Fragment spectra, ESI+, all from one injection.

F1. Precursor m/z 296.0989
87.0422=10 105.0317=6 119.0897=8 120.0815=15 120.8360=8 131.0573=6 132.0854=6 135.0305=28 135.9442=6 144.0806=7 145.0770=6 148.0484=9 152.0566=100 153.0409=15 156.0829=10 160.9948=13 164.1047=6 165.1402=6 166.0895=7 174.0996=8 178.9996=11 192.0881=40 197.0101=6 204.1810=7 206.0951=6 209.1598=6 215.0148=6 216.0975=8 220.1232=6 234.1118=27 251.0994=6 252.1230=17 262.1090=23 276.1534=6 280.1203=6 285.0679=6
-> Fragments with one fitting formula: 144.0806 C10H10N+, 135.0305 C5H3N4O+. Candidate ion formulas, none certain: C11H14N5O5+ (score 0.09, explains 49%). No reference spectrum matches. Elutes at 1.5 min.

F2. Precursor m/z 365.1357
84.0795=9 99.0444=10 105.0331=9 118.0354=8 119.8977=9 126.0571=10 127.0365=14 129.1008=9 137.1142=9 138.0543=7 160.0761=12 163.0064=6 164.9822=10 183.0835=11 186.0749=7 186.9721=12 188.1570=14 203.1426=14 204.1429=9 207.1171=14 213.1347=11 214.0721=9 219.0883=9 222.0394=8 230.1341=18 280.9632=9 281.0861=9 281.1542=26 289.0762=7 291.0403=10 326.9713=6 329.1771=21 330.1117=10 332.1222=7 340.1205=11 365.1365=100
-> Fragments with one fitting formula: 105.0331 C7H5O+, 99.0444 C5H7O2+. Commonly read as 105.0331 (benzoyl), though other structures fit. Formula: undetermined. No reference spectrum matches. Elutes at 1.5 min.

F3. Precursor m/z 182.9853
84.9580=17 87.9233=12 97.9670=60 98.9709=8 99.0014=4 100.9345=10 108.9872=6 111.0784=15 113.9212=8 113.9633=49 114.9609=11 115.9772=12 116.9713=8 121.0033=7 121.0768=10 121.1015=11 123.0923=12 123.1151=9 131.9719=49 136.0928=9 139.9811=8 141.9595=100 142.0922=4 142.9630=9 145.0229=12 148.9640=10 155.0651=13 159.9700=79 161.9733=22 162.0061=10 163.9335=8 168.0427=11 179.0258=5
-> Likely inorganic or metal-containing ion. Elutes at 1.5 min.

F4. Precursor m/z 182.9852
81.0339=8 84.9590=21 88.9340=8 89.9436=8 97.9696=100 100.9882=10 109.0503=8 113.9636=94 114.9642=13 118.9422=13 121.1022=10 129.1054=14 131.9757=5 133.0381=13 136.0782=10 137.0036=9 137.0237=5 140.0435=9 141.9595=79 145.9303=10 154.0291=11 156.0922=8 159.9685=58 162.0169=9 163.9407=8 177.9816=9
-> Likely inorganic or metal-containing ion. Elutes at 1.5 min.

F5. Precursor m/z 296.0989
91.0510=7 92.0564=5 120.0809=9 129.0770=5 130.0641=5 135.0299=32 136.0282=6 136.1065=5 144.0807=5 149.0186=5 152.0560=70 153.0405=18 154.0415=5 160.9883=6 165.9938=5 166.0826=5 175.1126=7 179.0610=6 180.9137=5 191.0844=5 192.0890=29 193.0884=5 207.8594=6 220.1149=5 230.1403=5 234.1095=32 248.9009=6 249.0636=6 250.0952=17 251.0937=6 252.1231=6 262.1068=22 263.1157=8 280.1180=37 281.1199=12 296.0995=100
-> Tentative composition C11H14N5O5+. Elutes at 1.5 min.
Chance of each structure for C11H13N5O5 [M+H]+: Nc1nc2c(ncn2C2OC3(CO)COC2C3O)c(=O)[nH]1 (0.32); not listed (0.68)

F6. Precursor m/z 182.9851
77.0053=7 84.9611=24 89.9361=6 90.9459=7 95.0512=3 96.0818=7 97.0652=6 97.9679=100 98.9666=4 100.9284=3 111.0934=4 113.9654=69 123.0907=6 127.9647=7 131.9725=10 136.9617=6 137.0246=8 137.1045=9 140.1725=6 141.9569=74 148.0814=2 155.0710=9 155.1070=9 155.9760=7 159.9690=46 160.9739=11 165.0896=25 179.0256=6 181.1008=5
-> Likely inorganic or metal-containing ion. Elutes at 1.5 min.

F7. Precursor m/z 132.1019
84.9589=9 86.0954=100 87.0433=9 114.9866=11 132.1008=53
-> Mass differences fit CH2O2 to 86.0954. Tentative composition C6H14NO2+. Elutes at 1.5 min.

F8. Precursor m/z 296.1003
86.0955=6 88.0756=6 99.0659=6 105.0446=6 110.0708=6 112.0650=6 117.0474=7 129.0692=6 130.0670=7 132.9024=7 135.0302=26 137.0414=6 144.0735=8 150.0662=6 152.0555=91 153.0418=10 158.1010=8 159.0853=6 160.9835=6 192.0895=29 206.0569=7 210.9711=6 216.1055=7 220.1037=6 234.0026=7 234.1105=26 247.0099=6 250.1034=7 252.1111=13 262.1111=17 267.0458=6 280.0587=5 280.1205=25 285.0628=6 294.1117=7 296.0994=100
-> Mass differences fit CO2 to 252.1111. Tentative composition C11H14N5O5+. A better scan would help confirm this. Elutes at 1.5 min.
Chance of each structure for C11H13N5O5 [M+H]+: Nc1nc2c(ncn2C2OC3(CO)COC2C3O)c(=O)[nH]1 (0.16); CC1(O)C(O)=C(CO)OC1n1cnc2c(=O)[nH]c(N)nc21 (0.05); not listed (0.79)

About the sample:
Species: Homo sapiens
Instrument: maXis
Material: stool
Recent antibiotic use: <1 month
Extract: ethanol extraction
Title: CMI - UVA Fecal Metabolomics 10.11.2018
